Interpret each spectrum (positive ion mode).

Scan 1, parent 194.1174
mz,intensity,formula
55.0546,4,C4H7+
58.0655,15,C3H8N+
71.9520,9,
97.1010,5,C7H13+
98.0599,5,C5H8NO+
111.9681,2,
112.9780,5,
124.1119,7,C8H14N+
135.0438,55,C8H7O2+
138.1274,10,C9H16N+
152.1069,3,C9H14NO+
166.1226,12,C10H16NO+
194.1172,100,precursor
Tentatively (4-carboxyphenyl)methyl-trimethylazanium, C[N+](C)(C)Cc1ccc(C(=O)O)cc1 (C11H16NO2, [M]+). Estimated probability 0.52. Eluted at 179 s.
Possible structures for C11H16NO2 [M]+ (probability): (4-carboxyphenyl)methyl-trimethylazanium, C[N+](C)(C)Cc1ccc(C(=O)O)cc1 52%; (3-carboxyphenyl)methyl-trimethylazanium, C[N+](C)(C)Cc1cccc(C(=O)O)c1 6%; none of these 42%

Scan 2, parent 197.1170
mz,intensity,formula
66.9277,5,
71.0493,10,C4H7O+
72.9372,10,
83.0492,26,C5H7O+
91.0541,57,C7H7+
95.0489,8,C6H7O+
109.0644,24,C7H9O+
109.1011,10,C8H13+
113.0596,73,C6H9O2+
113.9634,100,
114.9649,12,
115.9641,14,
124.0757,10,
131.9734,43,
135.1162,6,C10H15+
137.0959,38,C9H13O+
174.9850,10,
179.1057,22,C11H15O2+
197.1167,50,precursor
The ion is C11H17O3+. Estimated probability 0.99. Eluted at 179 s.

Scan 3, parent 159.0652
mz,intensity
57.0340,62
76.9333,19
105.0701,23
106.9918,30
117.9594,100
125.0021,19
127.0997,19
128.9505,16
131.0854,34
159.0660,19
Tentative composition C7H11O4+. This scan alone may not settle the call. Eluted at 180 s.

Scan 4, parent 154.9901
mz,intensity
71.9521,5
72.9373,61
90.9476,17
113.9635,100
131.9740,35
Reads as inorganic or metal-containing ion. Estimated probability 0.80. Eluted at 183 s.

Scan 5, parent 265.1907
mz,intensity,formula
55.0546,11,C4H7+
63.9553,5,
83.0490,7,C5H7O+
101.0595,29,C5H9O2+
109.0761,14,C6H9N2+
165.1386,24,C10H17N2+
217.1184,8,
265.1906,100,precursor
Tentative composition C15H25N2O2+. Estimated probability 0.63. Eluted at 186 s.

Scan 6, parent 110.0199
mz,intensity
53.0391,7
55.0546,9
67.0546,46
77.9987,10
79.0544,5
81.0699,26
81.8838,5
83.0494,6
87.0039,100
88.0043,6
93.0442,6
Reads as magnesium adduct ion (MgC2H4N3O+). This scan alone may not settle the call. Estimated probability 0.90. Eluted at 186 s.

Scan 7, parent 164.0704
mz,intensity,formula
136.0754,100,C8H10NO+
137.0786,5,
164.0703,22,precursor
The ion is C9H10NO2+. This scan alone may not settle the call. Estimated probability 0.97. Eluted at 187 s.

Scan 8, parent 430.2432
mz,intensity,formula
81.0699,6,C6H9+
84.0808,6,C5H10N+ tetrahydropyridinium (piperidine type)
123.1169,23,C9H15+
131.8986,5,
159.0650,34,C7H11O4+ (*CCOC(=O)CCC(=O)OC)
177.1109,4,
216.1226,100,C10H18NO4+
430.2441,21,precursor
[M+H]+ of C21H35NO8, probably COC(=O)CCC(=O)OCCN1C(C)(C)CC(OC(=O)CCC(=O)OC)CC1(C)C. Estimated probability 0.76. Eluted at 187 s.
Possible structures for C21H35NO8 [M+H]+ (probability): COC(=O)CCC(=O)OCCN1C(C)(C)CC(OC(=O)CCC(=O)OC)CC1(C)C 76%; none of these 24%

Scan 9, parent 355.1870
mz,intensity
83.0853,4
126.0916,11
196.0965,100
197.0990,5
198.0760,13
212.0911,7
Tentative composition C20H28NaO4+. This ion alone may not settle the call. Much of the strong signal is not assigned to this ion. Eluted at 188 s.

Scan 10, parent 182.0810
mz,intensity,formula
72.9372,7,
74.9714,5,
113.9635,23,
116.9719,24,
118.9671,10,
131.9990,6,
136.0754,100,C8H10NO+
140.0681,28,
140.9509,12,
164.0705,92,C9H10NO2+
C9H12NO3+; most likely C9H11NO3 as [M+H]+. No structure assigned. Estimated probability 0.88. Eluted at 189 s.
Possible structures for C9H11NO3 [M+H]+ (probability): Tyrosine, NC(Cc1ccc(O)cc1)C(=O)O 13%; none of these 87%

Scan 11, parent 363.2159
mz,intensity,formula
64.0394,5,
81.0698,5,C6H9+
93.0700,7,C7H9+
105.0699,7,C8H9+
107.0858,7,C8H11+
147.1167,5,C11H15+
149.1326,6,C11H17+
154.8046,5,
159.1166,6,C12H15+
161.0954,9,C11H13O+
251.1811,11,
251.2702,6,
252.1845,8,
287.1983,8,
288.2075,45,C19H28O2+•
327.1935,5,
363.2163,100,precursor
Tentative composition C21H31O5+. Estimated probability 0.87. Eluted at 192 s.
Possible structures for C21H30O5 [M+H]+ (probability): CC(=O)OC1CCC2(C)C(CCC3C2CCC2(C)OC(=O)C=CC32O)C1 10%; 5beta-Dihydroaldosterone, CC12CCC(=O)CC1CCC1C2C(O)CC2(C=O)C(C(=O)CO)CCC12 10%; CC(=O)C1CCC2C3CCC4=CC(=O)C(O)(O)C(O)C4(C)C3CCC12C 6%; none of these 74%

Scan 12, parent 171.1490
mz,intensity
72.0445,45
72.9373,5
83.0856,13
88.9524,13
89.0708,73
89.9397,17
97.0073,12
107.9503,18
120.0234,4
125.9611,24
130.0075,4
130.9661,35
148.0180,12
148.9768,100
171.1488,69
Tentative composition C9H19N2O+. Much of the strong signal is not assigned to this ion. Eluted at 192 s.

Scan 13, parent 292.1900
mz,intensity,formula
83.9085,2,
121.0647,4,C8H9O+
230.1539,7,C15H20NO+
244.0735,3,
292.1899,100,precursor
C17H26NO3+; most likely C17H25NO3 as [M+H]+. No structure assigned. Estimated probability 0.85. Eluted at 194 s.

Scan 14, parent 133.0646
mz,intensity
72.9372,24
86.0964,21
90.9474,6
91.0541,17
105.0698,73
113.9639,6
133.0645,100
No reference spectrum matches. Formula: undetermined. Mass differences fit CO to 105.0698, C2H2O to 91.0541. Low-mass fragments fit 105.0698 C8H9+, 91.0541 C7H7+, 86.0964 C5H12N+. Possible markers: 91.0541 (benzyl or tropylium), 86.0964 (leucine or isoleucine immonium). Eluted at 197 s.

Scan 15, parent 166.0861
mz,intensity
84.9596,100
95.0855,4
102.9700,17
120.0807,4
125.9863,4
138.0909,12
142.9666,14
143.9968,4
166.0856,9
The ion is C9H12NO2+. Much of the strong signal is not assigned to this ion. Eluted at 198 s.

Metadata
Organism: Rattus
MS platform: Q Exactive
Preparation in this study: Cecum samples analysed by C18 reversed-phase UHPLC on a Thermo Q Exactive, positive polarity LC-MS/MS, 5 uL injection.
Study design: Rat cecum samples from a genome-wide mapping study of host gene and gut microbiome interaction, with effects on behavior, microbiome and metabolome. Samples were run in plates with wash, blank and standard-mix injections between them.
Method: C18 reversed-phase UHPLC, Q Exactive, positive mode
Material: cecum
Data set: SEED - Rat Cecum
